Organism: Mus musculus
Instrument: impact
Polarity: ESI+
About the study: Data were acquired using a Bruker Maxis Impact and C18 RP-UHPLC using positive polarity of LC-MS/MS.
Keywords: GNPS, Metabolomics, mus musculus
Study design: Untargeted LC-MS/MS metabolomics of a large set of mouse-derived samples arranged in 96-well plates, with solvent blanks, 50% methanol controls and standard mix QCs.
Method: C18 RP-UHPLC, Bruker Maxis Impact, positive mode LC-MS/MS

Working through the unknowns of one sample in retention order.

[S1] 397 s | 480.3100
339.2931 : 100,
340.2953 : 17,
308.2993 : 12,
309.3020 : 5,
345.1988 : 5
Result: Composition C23H47NO7P+; not identified further. This scan alone may not settle the call.

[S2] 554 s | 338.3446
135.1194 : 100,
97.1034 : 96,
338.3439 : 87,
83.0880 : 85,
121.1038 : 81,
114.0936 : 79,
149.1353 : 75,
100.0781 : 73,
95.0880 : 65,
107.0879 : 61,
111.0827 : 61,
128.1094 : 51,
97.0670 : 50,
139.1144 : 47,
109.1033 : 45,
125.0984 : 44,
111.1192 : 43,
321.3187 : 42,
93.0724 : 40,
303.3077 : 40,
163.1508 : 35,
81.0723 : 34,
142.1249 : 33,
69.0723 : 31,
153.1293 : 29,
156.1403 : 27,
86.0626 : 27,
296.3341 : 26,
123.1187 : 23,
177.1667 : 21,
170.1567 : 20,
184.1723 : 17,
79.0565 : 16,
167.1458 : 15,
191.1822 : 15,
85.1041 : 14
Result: Best ion formula, uncertain: C22H44NO+. This scan alone may not settle the call. Much of the strong signal is not assigned to this ion.

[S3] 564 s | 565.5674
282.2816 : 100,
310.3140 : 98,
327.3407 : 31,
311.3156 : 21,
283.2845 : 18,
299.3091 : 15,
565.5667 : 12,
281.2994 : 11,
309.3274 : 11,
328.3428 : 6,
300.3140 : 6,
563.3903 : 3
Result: Best ion formula, uncertain: C36H73N2O2+. The call may need more than this one scan.

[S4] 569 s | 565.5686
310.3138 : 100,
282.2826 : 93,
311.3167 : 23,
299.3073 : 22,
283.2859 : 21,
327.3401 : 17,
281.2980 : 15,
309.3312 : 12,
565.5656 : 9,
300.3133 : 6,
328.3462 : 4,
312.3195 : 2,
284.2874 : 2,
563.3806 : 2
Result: Best ion formula, uncertain: C36H73N2O2+. The call may need more than this one scan. Much of the strong signal is not assigned to this ion.

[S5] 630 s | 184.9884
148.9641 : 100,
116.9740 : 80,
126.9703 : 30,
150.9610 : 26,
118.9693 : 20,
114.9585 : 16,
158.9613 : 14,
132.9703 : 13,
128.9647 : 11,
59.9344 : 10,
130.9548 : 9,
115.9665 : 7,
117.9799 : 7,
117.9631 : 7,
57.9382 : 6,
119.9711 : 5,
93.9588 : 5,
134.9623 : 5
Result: Likely inorganic or metal-containing ion. (p = 0.80)

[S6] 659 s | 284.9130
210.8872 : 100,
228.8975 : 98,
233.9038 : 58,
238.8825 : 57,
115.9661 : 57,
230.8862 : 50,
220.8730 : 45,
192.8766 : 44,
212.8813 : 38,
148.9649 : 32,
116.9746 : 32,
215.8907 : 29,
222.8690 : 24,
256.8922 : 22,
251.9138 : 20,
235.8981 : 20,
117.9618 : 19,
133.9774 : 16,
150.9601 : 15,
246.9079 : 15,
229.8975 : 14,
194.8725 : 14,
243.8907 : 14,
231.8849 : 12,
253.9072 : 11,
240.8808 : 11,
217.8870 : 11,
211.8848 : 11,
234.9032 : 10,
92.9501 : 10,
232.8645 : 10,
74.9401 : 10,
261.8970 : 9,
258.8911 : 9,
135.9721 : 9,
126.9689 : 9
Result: Likely inorganic or metal-containing ion. (p = 0.80)

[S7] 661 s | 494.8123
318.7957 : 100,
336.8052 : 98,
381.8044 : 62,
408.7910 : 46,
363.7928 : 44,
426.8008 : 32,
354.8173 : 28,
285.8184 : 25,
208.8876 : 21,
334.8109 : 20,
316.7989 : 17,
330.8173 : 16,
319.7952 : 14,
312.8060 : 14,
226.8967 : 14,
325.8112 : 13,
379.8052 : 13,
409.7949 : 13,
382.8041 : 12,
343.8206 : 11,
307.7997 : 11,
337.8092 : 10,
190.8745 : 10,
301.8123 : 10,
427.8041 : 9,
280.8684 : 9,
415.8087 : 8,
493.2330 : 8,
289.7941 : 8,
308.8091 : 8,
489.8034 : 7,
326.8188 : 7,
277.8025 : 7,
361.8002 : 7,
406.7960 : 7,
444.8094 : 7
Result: Likely inorganic or metal-containing ion. (p = 0.80)

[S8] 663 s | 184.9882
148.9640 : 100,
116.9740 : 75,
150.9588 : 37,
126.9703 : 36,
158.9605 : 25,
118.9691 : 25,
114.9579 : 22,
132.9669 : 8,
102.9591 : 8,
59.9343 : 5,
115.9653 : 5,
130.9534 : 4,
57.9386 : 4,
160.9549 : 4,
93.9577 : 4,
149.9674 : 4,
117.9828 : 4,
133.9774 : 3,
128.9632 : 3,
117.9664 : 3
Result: Likely inorganic or metal-containing ion. (p = 0.80)

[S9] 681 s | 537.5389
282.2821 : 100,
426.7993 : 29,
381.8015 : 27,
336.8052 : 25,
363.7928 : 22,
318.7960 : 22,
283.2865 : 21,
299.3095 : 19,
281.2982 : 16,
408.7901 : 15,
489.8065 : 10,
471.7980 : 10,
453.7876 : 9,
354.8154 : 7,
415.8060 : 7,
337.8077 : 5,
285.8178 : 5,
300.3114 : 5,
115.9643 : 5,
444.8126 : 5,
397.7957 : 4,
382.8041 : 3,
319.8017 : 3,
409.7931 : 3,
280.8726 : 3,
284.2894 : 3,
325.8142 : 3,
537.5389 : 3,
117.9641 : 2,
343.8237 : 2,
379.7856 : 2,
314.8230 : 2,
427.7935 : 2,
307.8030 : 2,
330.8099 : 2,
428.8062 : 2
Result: Best ion formula, uncertain: C34H69N2O2+. This scan alone may not settle the call. Much of the strong signal is not assigned to this ion.

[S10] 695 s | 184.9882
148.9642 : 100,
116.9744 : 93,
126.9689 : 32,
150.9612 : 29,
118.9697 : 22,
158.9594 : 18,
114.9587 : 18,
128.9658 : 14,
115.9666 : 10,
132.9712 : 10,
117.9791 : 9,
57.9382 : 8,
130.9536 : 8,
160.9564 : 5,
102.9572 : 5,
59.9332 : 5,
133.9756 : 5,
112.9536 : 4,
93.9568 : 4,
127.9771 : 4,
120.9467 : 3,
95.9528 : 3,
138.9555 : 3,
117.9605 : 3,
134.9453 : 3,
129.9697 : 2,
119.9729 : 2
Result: Likely inorganic or metal-containing ion. (p = 0.80)

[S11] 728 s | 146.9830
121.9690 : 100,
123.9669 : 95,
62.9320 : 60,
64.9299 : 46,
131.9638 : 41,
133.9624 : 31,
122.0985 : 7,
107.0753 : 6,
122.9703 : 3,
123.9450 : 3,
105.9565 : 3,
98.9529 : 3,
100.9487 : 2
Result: Likely inorganic or metal-containing ion. (p = 0.80)

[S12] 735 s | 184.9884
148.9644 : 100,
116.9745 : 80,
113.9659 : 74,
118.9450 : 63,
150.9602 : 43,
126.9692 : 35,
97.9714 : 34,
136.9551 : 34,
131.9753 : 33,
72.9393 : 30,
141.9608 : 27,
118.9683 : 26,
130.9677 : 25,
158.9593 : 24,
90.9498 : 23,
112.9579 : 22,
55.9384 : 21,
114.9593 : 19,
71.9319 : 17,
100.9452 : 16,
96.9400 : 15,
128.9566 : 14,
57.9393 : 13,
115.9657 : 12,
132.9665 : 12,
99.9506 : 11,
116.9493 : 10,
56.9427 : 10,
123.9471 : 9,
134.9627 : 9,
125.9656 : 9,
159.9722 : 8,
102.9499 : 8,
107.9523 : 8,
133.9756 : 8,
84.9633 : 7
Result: Likely inorganic or metal-containing ion. This scan alone may not settle the call. (p = 0.78)

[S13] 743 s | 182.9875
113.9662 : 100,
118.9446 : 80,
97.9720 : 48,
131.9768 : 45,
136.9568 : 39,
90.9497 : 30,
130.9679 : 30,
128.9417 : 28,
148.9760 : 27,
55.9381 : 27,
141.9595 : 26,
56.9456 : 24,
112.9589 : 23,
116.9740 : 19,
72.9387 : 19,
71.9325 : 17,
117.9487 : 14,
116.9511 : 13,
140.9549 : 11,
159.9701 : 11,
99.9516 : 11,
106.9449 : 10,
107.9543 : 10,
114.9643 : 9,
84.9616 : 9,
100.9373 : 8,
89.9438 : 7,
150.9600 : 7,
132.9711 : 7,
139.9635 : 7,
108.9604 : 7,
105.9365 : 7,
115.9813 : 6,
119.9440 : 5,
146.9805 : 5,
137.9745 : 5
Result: Likely inorganic or metal-containing ion. (p = 0.80)

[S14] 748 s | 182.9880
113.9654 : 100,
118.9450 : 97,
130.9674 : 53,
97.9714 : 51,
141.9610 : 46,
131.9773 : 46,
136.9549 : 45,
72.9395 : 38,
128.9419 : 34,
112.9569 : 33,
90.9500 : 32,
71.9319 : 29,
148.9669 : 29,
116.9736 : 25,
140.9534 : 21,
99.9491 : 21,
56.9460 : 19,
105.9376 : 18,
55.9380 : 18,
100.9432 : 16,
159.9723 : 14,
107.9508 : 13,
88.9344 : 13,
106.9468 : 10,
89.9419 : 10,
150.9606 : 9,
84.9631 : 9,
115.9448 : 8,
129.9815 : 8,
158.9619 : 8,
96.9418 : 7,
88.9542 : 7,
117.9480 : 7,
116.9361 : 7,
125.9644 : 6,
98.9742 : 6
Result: Likely inorganic or metal-containing ion. (p = 0.80)
